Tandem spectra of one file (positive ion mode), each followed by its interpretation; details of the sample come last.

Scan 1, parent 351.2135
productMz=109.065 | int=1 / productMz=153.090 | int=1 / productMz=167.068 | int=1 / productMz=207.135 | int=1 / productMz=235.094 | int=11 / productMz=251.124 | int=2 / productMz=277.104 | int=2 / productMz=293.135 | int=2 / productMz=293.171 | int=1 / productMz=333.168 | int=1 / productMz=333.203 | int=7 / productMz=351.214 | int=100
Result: Low-mass fragments fit 109.065 C7H9O+. Observed at 3.0 min.

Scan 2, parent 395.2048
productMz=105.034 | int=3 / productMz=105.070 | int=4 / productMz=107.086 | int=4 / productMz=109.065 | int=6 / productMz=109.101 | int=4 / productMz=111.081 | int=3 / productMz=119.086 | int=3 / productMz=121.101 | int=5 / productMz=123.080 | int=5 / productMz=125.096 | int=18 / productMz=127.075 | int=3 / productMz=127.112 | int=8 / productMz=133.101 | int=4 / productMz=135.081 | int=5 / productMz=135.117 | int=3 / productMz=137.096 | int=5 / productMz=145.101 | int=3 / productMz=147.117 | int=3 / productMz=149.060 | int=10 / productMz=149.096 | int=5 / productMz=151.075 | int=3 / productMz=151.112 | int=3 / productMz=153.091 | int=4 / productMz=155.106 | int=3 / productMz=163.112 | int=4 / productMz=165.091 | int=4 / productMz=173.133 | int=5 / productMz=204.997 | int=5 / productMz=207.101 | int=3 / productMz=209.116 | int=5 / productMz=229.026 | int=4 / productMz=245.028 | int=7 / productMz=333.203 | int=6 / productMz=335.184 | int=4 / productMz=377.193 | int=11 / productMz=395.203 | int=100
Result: Low-mass fragments fit 173.133 C13H17+, 163.112 C11H15O+, 155.106 C9H15O2+, 151.112 C10H15O+, 149.096 C10H13O+, 147.117 C11H15+, 145.101 C11H13+, 137.096 C9H13O+, 135.117 C10H15+, 135.081 C9H11O+, 133.101 C10H13+, 127.112 C8H15O+, 127.075 C7H11O2+, 125.096 C8H13O+, 123.080 C8H11O+, 119.086 C9H11+, 111.081 C7H11O+, 109.101 C8H13+, 109.065 C7H9O+, 107.086 C8H11+, 105.070 C8H9+. Observed at 3.1 min.

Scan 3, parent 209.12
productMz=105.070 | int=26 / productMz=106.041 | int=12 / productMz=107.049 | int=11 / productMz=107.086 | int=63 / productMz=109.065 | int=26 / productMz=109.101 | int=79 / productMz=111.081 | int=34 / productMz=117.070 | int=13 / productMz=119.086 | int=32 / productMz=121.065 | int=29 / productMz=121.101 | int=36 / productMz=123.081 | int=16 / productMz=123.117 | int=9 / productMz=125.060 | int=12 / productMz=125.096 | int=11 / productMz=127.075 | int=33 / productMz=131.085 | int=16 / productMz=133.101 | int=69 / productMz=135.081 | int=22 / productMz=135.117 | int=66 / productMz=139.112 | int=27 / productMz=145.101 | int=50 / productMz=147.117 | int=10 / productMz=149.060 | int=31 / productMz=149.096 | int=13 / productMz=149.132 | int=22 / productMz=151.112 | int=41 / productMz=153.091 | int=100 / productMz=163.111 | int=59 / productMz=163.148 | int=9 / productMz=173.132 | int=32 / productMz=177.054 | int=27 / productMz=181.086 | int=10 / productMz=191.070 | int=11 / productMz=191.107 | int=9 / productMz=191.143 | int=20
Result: Unknown. Observed at 3.1 min.

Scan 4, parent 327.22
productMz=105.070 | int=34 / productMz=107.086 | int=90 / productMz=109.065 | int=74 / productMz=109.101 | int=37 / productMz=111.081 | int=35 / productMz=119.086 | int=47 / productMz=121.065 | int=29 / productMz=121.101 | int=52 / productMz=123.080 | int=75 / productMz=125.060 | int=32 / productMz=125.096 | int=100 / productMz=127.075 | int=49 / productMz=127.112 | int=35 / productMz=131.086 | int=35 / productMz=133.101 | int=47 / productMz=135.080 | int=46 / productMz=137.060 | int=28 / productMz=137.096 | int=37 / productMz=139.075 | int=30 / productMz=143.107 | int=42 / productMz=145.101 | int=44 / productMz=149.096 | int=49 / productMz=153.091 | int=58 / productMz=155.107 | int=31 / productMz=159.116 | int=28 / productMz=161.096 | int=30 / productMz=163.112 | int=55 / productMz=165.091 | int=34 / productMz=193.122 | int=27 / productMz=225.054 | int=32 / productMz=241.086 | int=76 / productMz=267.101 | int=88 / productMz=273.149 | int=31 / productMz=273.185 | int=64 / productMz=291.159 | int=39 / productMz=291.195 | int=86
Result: Low-mass fragments fit 163.112 C11H15O+, 149.096 C10H13O+, 137.096 C9H13O+, 135.080 C9H11O+, 133.101 C10H13+, 127.112 C8H15O+, 127.075 C7H11O2+, 125.096 C8H13O+, 125.060 C7H9O2+, 123.080 C8H11O+, 121.065 C8H9O+, 119.086 C9H11+, 111.081 C7H11O+, 109.101 C8H13+, 109.065 C7H9O+, 107.086 C8H11+, 105.070 C8H9+. Observed at 3.1 min.

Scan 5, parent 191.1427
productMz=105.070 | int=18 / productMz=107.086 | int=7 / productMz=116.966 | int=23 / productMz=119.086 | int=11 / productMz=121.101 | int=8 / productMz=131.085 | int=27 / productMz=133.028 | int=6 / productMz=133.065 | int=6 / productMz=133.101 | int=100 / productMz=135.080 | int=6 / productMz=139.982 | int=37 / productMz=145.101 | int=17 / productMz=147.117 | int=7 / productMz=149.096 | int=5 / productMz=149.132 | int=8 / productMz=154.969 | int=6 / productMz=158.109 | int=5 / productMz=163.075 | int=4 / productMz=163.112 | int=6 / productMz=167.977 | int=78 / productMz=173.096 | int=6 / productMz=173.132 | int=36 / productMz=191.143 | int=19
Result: Low-mass fragments fit 173.132 C13H17+, 163.112 C11H15O+, 149.132 C11H17+, 149.096 C10H13O+, 147.117 C11H15+, 145.101 C11H13+, 135.080 C9H11O+, 133.101 C10H13+, 131.085 C10H11+, 119.086 C9H11+, 107.086 C8H11+, 105.070 C8H9+. Observed at 3.1 min.

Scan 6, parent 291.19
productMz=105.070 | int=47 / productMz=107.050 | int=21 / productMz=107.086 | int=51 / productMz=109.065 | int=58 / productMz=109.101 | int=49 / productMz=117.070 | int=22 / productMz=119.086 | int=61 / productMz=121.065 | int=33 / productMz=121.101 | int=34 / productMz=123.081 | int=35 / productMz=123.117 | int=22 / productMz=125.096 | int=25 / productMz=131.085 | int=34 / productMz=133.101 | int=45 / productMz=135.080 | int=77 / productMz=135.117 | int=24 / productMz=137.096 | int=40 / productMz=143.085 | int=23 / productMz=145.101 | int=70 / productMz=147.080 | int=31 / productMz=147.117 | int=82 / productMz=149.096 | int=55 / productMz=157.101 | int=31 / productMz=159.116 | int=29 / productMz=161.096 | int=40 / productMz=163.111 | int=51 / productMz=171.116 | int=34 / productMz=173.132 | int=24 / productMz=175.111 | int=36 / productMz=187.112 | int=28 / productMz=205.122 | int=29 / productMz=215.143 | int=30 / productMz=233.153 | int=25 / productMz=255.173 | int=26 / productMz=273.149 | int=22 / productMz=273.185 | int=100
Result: Low-mass fragments fit 173.132 C13H17+, 171.116 C13H15+, 159.116 C12H15+, 157.101 C12H13+, 147.117 C11H15+, 145.101 C11H13+, 143.085 C11H11+, 135.117 C10H15+, 133.101 C10H13+, 131.085 C10H11+, 125.096 C8H13O+, 123.117 C9H15+, 119.086 C9H11+, 117.070 C9H9+, 109.101 C8H13+, 107.086 C8H11+, 105.070 C8H9+. Observed at 3.1 min.

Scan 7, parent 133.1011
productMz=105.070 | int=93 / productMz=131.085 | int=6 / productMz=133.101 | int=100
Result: Low-mass fragments fit 131.085 C10H11+, 105.070 C8H9+. Observed at 3.1 min.

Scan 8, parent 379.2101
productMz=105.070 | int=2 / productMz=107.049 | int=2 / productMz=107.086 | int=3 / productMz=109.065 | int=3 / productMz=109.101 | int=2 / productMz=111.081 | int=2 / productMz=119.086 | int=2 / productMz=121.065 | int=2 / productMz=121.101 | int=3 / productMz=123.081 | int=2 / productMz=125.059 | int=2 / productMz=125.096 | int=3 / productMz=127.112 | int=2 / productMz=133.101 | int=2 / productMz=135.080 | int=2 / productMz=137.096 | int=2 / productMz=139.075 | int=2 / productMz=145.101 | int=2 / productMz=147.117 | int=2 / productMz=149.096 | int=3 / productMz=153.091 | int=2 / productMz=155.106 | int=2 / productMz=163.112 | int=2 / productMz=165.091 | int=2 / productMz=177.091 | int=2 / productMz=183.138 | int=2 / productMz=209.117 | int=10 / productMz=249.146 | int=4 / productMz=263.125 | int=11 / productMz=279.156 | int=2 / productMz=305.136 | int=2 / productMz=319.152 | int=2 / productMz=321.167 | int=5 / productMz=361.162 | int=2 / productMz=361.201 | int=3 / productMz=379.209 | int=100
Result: Low-mass fragments fit 163.112 C11H15O+, 155.106 C9H15O2+, 149.096 C10H13O+, 147.117 C11H15+, 145.101 C11H13+, 137.096 C9H13O+, 135.080 C9H11O+, 133.101 C10H13+, 127.112 C8H15O+, 125.096 C8H13O+, 125.059 C7H9O2+, 123.081 C8H11O+, 121.065 C8H9O+, 119.086 C9H11+, 111.081 C7H11O+, 109.101 C8H13+, 109.065 C7H9O+, 107.086 C8H11+, 107.049 C7H7O+, 105.070 C8H9+. Observed at 3.1 min.

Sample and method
Organisms in the study include: Homo sapiens, Felis catus
Mass spectrometer: qExactive
Sample: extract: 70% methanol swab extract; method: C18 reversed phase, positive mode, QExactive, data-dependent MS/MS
Data set: Fermentation Festival Samples GNPS
Tags: Fermentation
Repository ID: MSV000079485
